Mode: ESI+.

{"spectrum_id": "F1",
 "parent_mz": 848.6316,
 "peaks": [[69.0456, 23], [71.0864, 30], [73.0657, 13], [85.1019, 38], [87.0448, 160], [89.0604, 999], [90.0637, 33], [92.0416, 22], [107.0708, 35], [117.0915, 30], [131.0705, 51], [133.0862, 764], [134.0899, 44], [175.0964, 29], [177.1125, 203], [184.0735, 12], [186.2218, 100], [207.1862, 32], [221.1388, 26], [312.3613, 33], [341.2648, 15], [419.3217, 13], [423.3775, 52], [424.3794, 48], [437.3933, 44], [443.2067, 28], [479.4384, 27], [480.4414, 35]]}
By mass alone: 133.0862 C6H13O3+, 131.0705 C6H11O3+, 89.0604 C4H9O2+, 87.0448 C4H7O2+. No formula scored well. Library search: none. tR 21.3 min.

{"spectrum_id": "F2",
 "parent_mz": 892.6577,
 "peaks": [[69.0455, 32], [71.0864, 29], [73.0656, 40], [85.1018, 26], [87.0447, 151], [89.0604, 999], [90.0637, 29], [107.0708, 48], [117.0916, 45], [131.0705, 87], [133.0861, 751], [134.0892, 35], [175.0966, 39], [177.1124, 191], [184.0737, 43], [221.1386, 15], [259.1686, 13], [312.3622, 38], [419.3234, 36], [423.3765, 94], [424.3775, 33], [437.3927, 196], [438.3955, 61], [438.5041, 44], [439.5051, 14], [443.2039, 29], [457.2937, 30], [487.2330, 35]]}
By mass alone: 133.0861 C6H13O3+, 131.0705 C6H11O3+, 89.0604 C4H9O2+, 87.0447 C4H7O2+. No formula scored well. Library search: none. tR 21.3 min.

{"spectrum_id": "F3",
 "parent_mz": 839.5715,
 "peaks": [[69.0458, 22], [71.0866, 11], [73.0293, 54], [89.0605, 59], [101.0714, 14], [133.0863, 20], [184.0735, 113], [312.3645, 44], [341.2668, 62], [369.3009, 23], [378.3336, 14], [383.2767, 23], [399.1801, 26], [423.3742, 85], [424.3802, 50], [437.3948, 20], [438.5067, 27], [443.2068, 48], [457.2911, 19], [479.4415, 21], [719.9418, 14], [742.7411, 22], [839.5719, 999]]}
By mass alone: 133.0863 C6H13O3+, 101.0714 C4H9N2O+, 89.0605 C4H9O2+, 73.0293 C3H5O2+. No formula scored well. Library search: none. tR 21.4 min.

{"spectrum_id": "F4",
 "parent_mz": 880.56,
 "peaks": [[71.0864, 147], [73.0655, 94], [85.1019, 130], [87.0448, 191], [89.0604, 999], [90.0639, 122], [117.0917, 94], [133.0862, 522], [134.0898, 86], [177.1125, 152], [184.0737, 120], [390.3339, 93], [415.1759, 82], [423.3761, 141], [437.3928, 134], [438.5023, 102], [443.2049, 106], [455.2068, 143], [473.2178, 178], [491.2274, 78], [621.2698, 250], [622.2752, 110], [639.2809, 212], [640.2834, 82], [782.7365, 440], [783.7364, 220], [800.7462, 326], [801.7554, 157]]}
By mass alone: 133.0862 C6H13O3+, 117.0917 C6H13O2+, 89.0604 C4H9O2+, 87.0448 C4H7O2+, 85.1019 C6H13+, 73.0655 C4H9O+, 71.0864 C5H11+. No formula scored well. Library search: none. tR 21.4 min.

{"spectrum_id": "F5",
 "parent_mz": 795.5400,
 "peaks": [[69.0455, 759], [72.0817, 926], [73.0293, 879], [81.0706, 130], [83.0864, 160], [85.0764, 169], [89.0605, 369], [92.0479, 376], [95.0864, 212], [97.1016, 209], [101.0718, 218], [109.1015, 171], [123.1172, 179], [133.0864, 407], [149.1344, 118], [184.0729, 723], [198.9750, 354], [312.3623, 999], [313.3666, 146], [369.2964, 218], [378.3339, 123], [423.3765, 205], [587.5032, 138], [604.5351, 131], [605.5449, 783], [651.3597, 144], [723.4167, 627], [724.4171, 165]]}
By mass alone: 133.0864 C6H13O3+, 123.1172 C9H15+, 109.1015 C8H13+, 101.0718 C4H9N2O+, 97.1016 C7H13+, 95.0864 C7H11+, 89.0605 C4H9O2+, 85.0764 C4H9N2+, 83.0864 C6H11+, 81.0706 C6H9+, 73.0293 C3H5O2+, 72.0817 C4H10N+, 69.0455 C3H5N2+. No formula scored well. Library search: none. tR 21.4 min.

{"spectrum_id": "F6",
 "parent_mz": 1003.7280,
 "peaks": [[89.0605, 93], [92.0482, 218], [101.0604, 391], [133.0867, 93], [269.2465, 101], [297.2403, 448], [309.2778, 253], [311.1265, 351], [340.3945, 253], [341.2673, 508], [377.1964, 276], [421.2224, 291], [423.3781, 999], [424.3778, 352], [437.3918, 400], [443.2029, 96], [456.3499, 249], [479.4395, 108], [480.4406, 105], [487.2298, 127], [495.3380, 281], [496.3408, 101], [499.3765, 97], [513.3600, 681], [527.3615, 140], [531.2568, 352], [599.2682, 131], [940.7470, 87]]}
By mass alone: 133.0867 C6H13O3+, 101.0604 C5H9O2+, 89.0605 C4H9O2+. No formula scored well. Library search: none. tR 21.4 min.

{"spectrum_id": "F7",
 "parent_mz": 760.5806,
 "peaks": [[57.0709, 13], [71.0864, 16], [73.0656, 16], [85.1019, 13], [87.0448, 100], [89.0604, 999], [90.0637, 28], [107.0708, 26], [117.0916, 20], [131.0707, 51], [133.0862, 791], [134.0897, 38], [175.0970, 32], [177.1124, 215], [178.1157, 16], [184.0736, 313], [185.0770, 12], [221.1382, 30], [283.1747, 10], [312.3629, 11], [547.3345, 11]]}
By mass alone: 133.0862 C6H13O3+, 131.0707 C6H11O3+, 89.0604 C4H9O2+, 87.0448 C4H7O2+. No formula scored well. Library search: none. tR 21.4 min.

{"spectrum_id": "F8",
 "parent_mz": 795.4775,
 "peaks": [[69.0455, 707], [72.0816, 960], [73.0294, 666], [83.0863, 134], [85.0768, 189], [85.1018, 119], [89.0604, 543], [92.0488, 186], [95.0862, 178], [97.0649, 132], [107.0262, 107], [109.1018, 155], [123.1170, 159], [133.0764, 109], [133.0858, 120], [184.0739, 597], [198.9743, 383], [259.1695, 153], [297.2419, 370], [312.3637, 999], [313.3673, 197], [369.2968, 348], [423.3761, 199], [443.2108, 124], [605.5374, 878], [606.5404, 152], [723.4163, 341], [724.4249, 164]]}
By mass alone: 133.0764 C8H9N2+, 123.1170 C9H15+, 109.1018 C8H13+, 97.0649 C6H9O+, 95.0862 C7H11+, 89.0604 C4H9O2+, 85.1018 C6H13+, 85.0768 C4H9N2+, 83.0863 C6H11+, 72.0816 C4H10N+, 69.0455 C3H5N2+. No formula scored well. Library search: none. tR 21.4 min.

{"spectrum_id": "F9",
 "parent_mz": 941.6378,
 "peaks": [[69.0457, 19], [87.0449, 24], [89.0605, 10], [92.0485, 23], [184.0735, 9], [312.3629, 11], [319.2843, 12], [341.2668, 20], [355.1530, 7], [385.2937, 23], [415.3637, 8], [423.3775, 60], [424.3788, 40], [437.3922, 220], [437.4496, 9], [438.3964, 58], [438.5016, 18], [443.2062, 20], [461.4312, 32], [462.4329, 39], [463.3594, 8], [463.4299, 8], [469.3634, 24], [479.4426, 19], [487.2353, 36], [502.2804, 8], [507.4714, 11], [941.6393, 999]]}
By mass alone: 87.0449 C4H7O2+, 69.0457 C3H5N2+. No formula scored well. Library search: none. tR 21.5 min.

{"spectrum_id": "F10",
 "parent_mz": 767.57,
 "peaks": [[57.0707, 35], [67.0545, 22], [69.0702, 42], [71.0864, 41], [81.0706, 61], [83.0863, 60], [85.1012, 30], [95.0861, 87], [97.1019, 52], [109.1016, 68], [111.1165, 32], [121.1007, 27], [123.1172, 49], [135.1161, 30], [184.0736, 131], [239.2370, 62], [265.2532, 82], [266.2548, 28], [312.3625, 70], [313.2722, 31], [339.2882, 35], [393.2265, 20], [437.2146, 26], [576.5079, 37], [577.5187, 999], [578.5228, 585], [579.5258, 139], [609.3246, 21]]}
By mass alone: 109.1016 C8H13+, 97.1019 C7H13+, 95.0861 C7H11+, 83.0863 C6H11+, 81.0706 C6H9+. No formula scored well. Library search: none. tR 21.5 min.

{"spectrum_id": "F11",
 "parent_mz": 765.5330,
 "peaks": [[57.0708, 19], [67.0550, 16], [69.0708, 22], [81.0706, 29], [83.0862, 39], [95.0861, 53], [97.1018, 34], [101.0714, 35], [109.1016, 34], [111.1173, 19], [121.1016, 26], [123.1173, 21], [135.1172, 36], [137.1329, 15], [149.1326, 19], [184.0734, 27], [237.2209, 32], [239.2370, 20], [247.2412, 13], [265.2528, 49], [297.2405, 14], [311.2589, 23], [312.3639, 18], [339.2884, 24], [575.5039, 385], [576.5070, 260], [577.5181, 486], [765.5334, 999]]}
By mass alone: 135.1172 C10H15+, 121.1016 C9H13+, 109.1016 C8H13+, 101.0714 C4H9N2O+, 97.1018 C7H13+, 95.0861 C7H11+, 83.0862 C6H11+, 81.0706 C6H9+. No formula scored well. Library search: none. tR 21.5 min.

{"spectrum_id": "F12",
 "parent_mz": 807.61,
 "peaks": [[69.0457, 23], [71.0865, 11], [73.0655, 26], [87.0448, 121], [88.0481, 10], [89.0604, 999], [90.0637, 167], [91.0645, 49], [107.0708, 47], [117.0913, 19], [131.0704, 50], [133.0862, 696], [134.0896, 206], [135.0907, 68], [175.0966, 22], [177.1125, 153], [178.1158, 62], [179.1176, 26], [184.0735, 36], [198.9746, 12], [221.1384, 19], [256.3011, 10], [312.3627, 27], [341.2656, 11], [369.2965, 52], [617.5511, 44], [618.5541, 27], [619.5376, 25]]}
By mass alone: 133.0862 C6H13O3+, 131.0704 C6H11O3+, 89.0604 C4H9O2+, 87.0448 C4H7O2+. No formula scored well. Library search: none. tR 21.5 min.

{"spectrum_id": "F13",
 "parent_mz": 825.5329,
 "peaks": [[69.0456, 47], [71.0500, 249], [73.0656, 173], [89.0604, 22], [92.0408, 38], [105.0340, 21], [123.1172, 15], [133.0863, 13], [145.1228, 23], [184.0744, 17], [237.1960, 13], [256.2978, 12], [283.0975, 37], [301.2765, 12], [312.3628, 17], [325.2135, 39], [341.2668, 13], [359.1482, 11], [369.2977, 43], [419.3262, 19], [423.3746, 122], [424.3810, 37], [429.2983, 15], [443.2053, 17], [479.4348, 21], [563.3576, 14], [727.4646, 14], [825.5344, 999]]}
By mass alone: 145.1228 C8H17O2+, 133.0863 C6H13O3+, 123.1172 C9H15+, 89.0604 C4H9O2+, 73.0656 C4H9O+, 71.0500 C4H7O+, 69.0456 C3H5N2+. No formula scored well. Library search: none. tR 21.5 min.

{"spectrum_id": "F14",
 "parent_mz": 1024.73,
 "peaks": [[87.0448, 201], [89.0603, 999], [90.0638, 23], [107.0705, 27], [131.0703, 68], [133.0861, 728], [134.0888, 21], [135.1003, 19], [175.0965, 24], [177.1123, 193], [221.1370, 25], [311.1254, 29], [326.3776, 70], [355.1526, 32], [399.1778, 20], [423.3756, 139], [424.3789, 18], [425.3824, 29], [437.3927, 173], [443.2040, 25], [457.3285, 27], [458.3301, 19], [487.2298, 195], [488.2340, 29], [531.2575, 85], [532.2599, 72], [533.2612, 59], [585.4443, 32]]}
By mass alone: 133.0861 C6H13O3+, 89.0603 C4H9O2+, 87.0448 C4H7O2+. No formula scored well. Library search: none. tR 21.6 min.

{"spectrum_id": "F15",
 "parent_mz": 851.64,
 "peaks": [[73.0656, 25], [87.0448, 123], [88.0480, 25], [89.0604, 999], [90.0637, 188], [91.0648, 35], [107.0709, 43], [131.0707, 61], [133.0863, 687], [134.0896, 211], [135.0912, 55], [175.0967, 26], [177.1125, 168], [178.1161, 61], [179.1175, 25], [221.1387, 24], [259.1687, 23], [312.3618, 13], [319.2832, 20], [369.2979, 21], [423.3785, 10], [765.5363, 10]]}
By mass alone: 133.0863 C6H13O3+, 131.0707 C6H11O3+, 89.0604 C4H9O2+, 87.0448 C4H7O2+. No formula scored well. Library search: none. tR 21.6 min.

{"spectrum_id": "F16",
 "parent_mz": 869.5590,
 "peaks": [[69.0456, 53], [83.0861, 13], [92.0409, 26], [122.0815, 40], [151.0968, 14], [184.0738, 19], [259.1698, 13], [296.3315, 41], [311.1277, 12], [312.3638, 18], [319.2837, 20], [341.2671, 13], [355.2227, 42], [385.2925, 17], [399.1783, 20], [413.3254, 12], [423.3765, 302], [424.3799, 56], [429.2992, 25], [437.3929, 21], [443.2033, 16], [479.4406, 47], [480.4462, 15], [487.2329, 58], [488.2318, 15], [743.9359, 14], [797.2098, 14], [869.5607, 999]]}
By mass alone: 122.0815 C4H12NO3+, 69.0456 C3H5N2+. No formula scored well. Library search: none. tR 21.6 min.

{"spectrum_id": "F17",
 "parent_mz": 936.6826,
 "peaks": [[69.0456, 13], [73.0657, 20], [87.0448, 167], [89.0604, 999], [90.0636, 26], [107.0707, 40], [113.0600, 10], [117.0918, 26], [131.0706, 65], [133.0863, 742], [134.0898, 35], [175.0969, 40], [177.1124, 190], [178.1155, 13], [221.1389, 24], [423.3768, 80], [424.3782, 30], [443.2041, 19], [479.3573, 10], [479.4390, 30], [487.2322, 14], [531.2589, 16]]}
By mass alone: 133.0863 C6H13O3+, 131.0706 C6H11O3+, 89.0604 C4H9O2+, 87.0448 C4H7O2+. No formula scored well. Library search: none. tR 21.6 min.

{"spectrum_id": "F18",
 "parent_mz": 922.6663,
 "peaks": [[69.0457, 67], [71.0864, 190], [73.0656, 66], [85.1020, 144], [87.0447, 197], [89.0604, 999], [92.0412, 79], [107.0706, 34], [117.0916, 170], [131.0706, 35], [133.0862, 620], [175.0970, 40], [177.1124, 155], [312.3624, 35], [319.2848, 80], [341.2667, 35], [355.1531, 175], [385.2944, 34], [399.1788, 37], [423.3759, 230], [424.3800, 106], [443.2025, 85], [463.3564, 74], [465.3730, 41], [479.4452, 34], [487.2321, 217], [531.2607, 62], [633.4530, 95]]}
By mass alone: 133.0862 C6H13O3+, 117.0916 C6H13O2+, 89.0604 C4H9O2+, 87.0447 C4H7O2+, 85.1020 C6H13+, 73.0656 C4H9O+, 71.0864 C5H11+. No formula scored well. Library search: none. tR 21.6 min.

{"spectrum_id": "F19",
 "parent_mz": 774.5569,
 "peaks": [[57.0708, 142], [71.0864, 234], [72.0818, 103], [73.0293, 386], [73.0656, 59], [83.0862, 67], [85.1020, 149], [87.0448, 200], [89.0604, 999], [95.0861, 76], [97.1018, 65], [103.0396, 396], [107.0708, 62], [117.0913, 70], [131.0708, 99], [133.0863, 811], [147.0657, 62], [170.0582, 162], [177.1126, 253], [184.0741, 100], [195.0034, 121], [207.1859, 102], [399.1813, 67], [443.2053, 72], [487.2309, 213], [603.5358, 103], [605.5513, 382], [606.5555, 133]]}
By mass alone: 147.0657 C6H11O4+, 133.0863 C6H13O3+, 131.0708 C6H11O3+, 117.0913 C6H13O2+, 107.0708 C4H11O3+, 103.0396 C4H7O3+, 97.1018 C7H13+, 95.0861 C7H11+, 89.0604 C4H9O2+, 87.0448 C4H7O2+, 85.1020 C6H13+, 83.0862 C6H11+, 73.0656 C4H9O+, 73.0293 C3H5O2+, 71.0864 C5H11+. No formula scored well. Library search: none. tR 21.6 min.

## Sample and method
Organism: Nostoc punctiforme
Instrument: Q Exactive
Preparation in this study: Colonies and surrounding agar extracted; analysed by UPLC-MS on a Q Exactive.
Strain: ATCC 29133 (PCC 73102)
Genotype: pks2 knockout
Data set: Nostoc punctiforme ATCC 29133
